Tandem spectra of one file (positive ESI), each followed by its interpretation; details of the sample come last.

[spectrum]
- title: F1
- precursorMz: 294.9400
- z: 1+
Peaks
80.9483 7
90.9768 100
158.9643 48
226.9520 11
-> Likely inorganic or metal-containing ion. tR 0.3 min.

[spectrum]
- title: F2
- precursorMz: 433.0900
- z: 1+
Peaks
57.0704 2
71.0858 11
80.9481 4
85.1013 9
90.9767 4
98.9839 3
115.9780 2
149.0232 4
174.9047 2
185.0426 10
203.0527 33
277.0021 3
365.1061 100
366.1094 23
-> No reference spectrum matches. No confident formula. Low-mass fragments fit 85.1013 C6H13+, 71.0858 C5H11+. tR 0.3 min.

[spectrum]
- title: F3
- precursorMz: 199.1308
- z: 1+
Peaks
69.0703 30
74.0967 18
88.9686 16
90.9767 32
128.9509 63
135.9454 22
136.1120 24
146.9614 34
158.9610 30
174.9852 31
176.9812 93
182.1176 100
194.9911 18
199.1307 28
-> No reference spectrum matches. No confident formula. Low-mass fragments fit 74.0967 C4H12N+. tR 0.3 min.

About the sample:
Mass spectrometer: Q Exactive
This injection: material: sulfa drug standard mix (sulfamethazine, sulfamethizole, sulfachloropyridazine, amitriptyline, coumarin 314); run type: standard
Title: ONR RatStudy
Keywords: Sleep Deprivation
